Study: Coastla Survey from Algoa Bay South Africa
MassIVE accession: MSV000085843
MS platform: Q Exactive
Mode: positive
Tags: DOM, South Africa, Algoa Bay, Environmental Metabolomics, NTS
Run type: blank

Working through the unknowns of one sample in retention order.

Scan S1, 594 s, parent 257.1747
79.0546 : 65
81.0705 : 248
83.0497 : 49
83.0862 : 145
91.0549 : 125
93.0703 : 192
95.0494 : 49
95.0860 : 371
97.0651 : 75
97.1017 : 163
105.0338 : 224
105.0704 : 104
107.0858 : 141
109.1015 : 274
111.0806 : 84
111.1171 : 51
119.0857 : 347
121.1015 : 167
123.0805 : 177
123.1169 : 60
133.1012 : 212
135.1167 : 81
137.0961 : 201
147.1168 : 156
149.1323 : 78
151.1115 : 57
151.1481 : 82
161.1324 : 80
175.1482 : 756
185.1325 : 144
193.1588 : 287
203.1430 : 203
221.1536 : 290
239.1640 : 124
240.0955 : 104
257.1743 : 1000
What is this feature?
Ion C14H25O4+, likely [M+H]+ of C14H24O4; structure open. Likely class: Fatty Acyls. Confidence 0.96.
Peak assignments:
m/z 79.0546 C6H7+
m/z 81.0705 C6H9+
m/z 83.0497 C5H7O+
m/z 83.0862 C6H11+
m/z 91.0549 C7H7+
m/z 93.0703 C7H9+
m/z 95.0494 C6H7O+
m/z 95.0860 C7H11+
m/z 97.0651 C6H9O+
m/z 97.1017 C7H13+
m/z 105.0338 C7H5O+
m/z 105.0704 C8H9+
m/z 107.0858 C8H11+
m/z 109.1015 C8H13+
m/z 111.0806 C7H11O+
m/z 111.1171 C8H15+
m/z 119.0857 C9H11+
m/z 121.1015 C9H13+
m/z 123.0805 C8H11O+
m/z 123.1169 C9H15+
m/z 133.1012 C10H13+
m/z 135.1167 C10H15+
m/z 137.0961 C9H13O+
m/z 147.1168 C11H15+
m/z 149.1323 C11H17+
m/z 151.1115 C10H15O+
m/z 151.1481 C11H19+
m/z 161.1324 C12H17+ loss of C2H8O4
m/z 175.1482 C13H19+ loss of CH6O4
m/z 185.1325 C14H17+ loss of H8O4
m/z 193.1588 C13H21O+ loss of CH2O2 + H2O
m/z 203.1430 C14H19O+ loss of 3 H2O
m/z 221.1536 C14H21O2+ loss of 2 H2O
m/z 239.1640 C14H23O3+ loss of H2O
m/z 257.1743 C14H25O4+ (precursor)

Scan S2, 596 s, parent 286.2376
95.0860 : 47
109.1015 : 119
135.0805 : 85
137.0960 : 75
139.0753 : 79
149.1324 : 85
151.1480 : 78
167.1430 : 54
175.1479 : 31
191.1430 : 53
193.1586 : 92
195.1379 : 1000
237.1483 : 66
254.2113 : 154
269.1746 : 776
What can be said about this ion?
Tentative composition C16H32NO3+. The call may need more than this one scan. Some main peaks are unassigned, so the spectrum may be mixed.

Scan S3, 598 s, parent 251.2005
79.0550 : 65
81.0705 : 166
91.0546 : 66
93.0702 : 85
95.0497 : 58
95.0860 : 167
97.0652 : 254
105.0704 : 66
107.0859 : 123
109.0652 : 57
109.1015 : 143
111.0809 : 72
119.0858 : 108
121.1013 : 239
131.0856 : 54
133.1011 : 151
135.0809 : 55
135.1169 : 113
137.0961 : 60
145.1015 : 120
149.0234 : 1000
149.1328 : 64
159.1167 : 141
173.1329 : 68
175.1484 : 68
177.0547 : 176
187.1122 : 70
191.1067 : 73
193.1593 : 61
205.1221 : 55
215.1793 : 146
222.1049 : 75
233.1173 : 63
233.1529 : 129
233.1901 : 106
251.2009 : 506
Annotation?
The ion is C16H27O2+. Confidence 0.99.
Peak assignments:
m/z 79.0550 C6H7+
m/z 81.0705 C6H9+
m/z 91.0546 C7H7+
m/z 93.0702 C7H9+
m/z 95.0497 C6H7O+
m/z 95.0860 C7H11+
m/z 97.0652 C6H9O+
m/z 105.0704 C8H9+
m/z 107.0859 C8H11+
m/z 109.0652 C7H9O+
m/z 109.1015 C8H13+
m/z 111.0809 C7H11O+
m/z 119.0858 C9H11+
m/z 121.1013 C9H13+
m/z 131.0856 C10H11+
m/z 133.1011 C10H13+
m/z 135.0809 C9H11O+
m/z 135.1169 C10H15+
m/z 137.0961 C9H13O+
m/z 149.1328 C11H17+
m/z 173.1329 C13H17+ loss of C3H10O2
m/z 175.1484 C13H19+ loss of C3H8O2
m/z 193.1593 C13H21O+ loss of C3H6O
m/z 215.1793 C16H23+ loss of 2 H2O
m/z 233.1901 C16H25O+ loss of H2O
m/z 251.2009 C16H27O2+ (precursor)

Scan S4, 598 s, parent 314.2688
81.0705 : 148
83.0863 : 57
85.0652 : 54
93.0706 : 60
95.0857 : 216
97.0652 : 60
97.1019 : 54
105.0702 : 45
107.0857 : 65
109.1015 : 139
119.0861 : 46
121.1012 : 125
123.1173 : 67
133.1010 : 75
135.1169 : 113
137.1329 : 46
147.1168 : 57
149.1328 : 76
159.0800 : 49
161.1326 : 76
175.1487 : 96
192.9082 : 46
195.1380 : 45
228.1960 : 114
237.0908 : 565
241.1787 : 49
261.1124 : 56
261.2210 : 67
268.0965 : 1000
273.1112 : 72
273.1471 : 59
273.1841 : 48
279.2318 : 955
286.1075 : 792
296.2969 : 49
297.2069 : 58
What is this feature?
Tentative composition C18H36NO3+.

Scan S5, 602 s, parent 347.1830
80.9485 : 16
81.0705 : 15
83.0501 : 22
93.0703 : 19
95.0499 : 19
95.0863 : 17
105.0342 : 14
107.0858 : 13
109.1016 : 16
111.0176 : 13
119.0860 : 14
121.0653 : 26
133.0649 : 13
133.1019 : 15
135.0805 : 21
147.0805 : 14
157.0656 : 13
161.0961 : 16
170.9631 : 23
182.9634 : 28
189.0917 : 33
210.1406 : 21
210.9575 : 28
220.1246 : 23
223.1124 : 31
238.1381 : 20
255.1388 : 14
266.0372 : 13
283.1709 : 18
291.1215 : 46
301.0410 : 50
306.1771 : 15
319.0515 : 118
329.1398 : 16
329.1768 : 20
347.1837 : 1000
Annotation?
Tentative composition C18H28NaO5+. A better scan would help confirm this. Confidence 0.73.
Peak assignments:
m/z 81.0705 C6H9+
m/z 83.0501 C5H7O+
m/z 93.0703 C7H9+
m/z 95.0499 C6H7O+
m/z 95.0863 C7H11+
m/z 105.0342 C7H5O+
m/z 107.0858 C8H11+
m/z 109.1016 C8H13+
m/z 119.0860 C9H11+
m/z 121.0653 C8H9O+
m/z 133.0649 C9H9O+
m/z 133.1019 C10H13+
m/z 135.0805 C9H11O+
m/z 147.0805 C10H11O+
m/z 157.0656 C11H9O+
m/z 161.0961 C11H13O+
m/z 189.0917 C12H13O2+
m/z 210.1406 C16H18+•
m/z 220.1246 C17H16+•
m/z 223.1124 C16H15O+
m/z 255.1388 C17H19O2+ loss of CH9NaO3
m/z 291.1215 C14H20NaO5+ loss of C4H8
m/z 347.1837 C18H28NaO5+ (precursor)

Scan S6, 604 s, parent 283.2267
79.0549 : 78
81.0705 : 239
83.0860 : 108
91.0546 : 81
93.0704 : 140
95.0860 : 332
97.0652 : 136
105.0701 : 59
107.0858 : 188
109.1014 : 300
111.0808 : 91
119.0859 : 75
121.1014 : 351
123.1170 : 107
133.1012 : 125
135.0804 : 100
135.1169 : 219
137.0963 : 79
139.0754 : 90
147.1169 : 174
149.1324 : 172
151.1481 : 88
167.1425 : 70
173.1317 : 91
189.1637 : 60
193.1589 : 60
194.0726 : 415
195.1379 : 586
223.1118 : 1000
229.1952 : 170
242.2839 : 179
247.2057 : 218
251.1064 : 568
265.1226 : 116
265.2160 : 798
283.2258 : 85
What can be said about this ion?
Tentative composition C17H31O3+. Confidence 0.76.
Peak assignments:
m/z 79.0549 C6H7+
m/z 81.0705 C6H9+
m/z 83.0860 C6H11+
m/z 91.0546 C7H7+
m/z 93.0704 C7H9+
m/z 95.0860 C7H11+
m/z 97.0652 C6H9O+
m/z 105.0701 C8H9+
m/z 107.0858 C8H11+
m/z 109.1014 C8H13+
m/z 111.0808 C7H11O+
m/z 119.0859 C9H11+
m/z 121.1014 C9H13+
m/z 123.1170 C9H15+
m/z 133.1012 C10H13+
m/z 135.0804 C9H11O+
m/z 135.1169 C10H15+
m/z 137.0963 C9H13O+
m/z 139.0754 C8H11O2+
m/z 147.1169 C11H15+
m/z 149.1324 C11H17+
m/z 151.1481 C11H19+
m/z 167.1425 C11H19O+
m/z 189.1637 C14H21+ loss of C3H10O3
m/z 193.1589 C13H21O+ loss of C4H10O2
m/z 195.1379 C12H19O2+ loss of C5H12O
m/z 229.1952 C17H25+ loss of 3 H2O
m/z 247.2057 C17H27O+ loss of 2 H2O
m/z 265.2160 C17H29O2+ loss of H2O
m/z 283.2258 C17H31O3+ (precursor)

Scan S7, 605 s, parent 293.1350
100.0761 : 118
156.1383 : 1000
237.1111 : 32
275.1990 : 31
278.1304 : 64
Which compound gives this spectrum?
Small ions: 100.0761 C5H10NO+. Formula candidates: C11H21N2O7+ 0.30; C12H25N2O2S2+ 0.24. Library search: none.

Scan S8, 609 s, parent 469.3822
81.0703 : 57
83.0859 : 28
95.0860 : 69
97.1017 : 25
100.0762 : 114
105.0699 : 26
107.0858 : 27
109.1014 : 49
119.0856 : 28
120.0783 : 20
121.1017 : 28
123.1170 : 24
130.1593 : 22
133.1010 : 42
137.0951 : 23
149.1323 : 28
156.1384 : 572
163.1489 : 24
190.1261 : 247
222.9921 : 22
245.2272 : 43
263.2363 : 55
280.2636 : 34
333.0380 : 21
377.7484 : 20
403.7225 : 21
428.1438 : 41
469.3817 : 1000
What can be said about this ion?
Small ions: 156.1384 C9H18NO+, 109.1014 C8H13+, 100.0762 C5H10NO+, 95.0860 C7H11+, 81.0703 C6H9+. Formula candidates: C27H53N2O2S+ 0.32. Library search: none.

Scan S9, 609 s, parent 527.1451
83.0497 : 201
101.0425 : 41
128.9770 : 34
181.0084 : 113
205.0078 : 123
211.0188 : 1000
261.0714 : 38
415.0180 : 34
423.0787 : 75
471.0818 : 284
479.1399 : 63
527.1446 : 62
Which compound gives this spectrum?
Small ions: 83.0497 C5H7O+. Formula candidates: C24H28N2NaO8S+ 0.18. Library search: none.

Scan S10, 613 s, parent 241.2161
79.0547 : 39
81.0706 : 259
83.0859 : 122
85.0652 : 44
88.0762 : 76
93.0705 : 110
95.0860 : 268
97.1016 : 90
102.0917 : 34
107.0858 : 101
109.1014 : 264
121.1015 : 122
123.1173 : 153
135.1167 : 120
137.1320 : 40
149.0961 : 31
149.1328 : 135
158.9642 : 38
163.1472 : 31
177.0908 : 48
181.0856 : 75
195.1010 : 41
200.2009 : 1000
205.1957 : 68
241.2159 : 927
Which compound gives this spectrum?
The ion is C15H29O2+. Confidence 1.00.
Peak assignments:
m/z 81.0706 C6H9+
m/z 83.0859 C6H11+
m/z 85.0652 C5H9O+
m/z 93.0705 C7H9+
m/z 95.0860 C7H11+
m/z 97.1016 C7H13+
m/z 107.0858 C8H11+
m/z 109.1014 C8H13+
m/z 121.1015 C9H13+
m/z 123.1173 C9H15+
m/z 137.1320 C10H17+
m/z 205.1957 C15H25+ loss of 2 H2O
m/z 241.2159 C15H29O2+ (precursor)

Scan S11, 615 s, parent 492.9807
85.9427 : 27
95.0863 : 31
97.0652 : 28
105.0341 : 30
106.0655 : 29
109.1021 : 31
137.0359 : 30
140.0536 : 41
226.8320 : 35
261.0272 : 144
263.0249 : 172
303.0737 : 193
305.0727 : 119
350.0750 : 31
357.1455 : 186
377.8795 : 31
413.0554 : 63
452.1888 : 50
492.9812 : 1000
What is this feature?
Small ions: 106.0655 C7H8N+, 97.0652 C6H9O+. Formula: undetermined. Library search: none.

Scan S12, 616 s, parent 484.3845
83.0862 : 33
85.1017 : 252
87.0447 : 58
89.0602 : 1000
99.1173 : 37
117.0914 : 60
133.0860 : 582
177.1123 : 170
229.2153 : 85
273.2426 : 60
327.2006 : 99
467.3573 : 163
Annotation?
Tentatively CCCCCCCCCCOCCOCCOCCOCCOCCOCCOCCO or a related isomer (C24H50O8, [M+NH4]+). Likely class: Organooxygen compounds. Confidence 0.66.
Ranked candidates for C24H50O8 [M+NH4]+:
CCCCCCCCCCOCCOCCOCCOCCOCCOCCOCCO 66%
something else 34%
Peak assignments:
m/z 85.1017 C6H13+
m/z 87.0447 C4H7O2+
m/z 89.0602 C4H9O2+
m/z 117.0914 C6H13O2+
m/z 133.0860 C6H13O3+
m/z 177.1123 C8H17O4+

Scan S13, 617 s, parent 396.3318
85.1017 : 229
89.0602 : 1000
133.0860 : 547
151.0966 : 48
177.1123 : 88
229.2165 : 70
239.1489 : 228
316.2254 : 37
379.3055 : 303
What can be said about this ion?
Tentatively 2-[2-[2-[2-(2-decoxyethoxy)ethoxy]ethoxy]ethoxy]ethanol, CCCCCCCCCCOCCOCCOCCOCCOCCO or a related isomer (C20H42O6, [M+NH4]+). Likely class: Organooxygen compounds. Confidence 0.51.
Ranked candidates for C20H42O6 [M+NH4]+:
2-[2-[2-[2-(2-decoxyethoxy)ethoxy]ethoxy]ethoxy]ethanol, CCCCCCCCCCOCCOCCOCCOCCOCCO 51%
CCCCC(C)CCCCOCCOCCOCCOCCOCCO 6%
CCCCCCC(C)CCOCCOCCOCCOCCOCCO 5%
CC(C)CCCCCCCOCCOCCOCCOCCOCCO 4%
CCCCCC(C)CCCOCCOCCOCCOCCOCCO 4%
something else 30%
Peak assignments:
m/z 85.1017 C6H13+
m/z 89.0602 C4H9O2+
m/z 133.0860 C6H13O3+
m/z 151.0966 C6H15O4+
m/z 177.1123 C8H17O4+
m/z 239.1489 C10H23O6+
m/z 379.3055 C20H43O6+ loss of NH3

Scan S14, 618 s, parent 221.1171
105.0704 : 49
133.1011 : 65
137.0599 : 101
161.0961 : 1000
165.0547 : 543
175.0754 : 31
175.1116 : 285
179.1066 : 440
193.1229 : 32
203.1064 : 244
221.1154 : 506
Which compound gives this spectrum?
Mass differences fit C2H2O to 179.1066, CH2O2 to 175.1116, C4H8 to 165.0547, C2H4O2 to 161.0961. Small ions: 161.0961 C11H13O+, 133.1011 C10H13+. Formula: undetermined. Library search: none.

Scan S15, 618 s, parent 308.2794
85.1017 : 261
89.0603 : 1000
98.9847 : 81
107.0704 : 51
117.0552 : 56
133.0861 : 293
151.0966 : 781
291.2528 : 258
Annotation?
Tentatively 2-[2-(2-decoxyethoxy)ethoxy]ethanol, CCCCCCCCCCOCCOCCOCCO or a related isomer (C16H34O4, [M+NH4]+). Likely class: Organooxygen compounds. Confidence 0.56.
Ranked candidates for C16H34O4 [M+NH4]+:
2-[2-(2-decoxyethoxy)ethoxy]ethanol, CCCCCCCCCCOCCOCCOCCO 56%
2-[2-[2-(8-methylnonoxy)ethoxy]ethoxy]ethanol, CC(C)CCCCCCCOCCOCCOCCO 11%
something else 33%
Peak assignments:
m/z 85.1017 C6H13+
m/z 107.0704 C4H11O3+
m/z 117.0552 C5H9O3+
m/z 151.0966 C6H15O4+
m/z 291.2528 C16H35O4+ loss of NH3
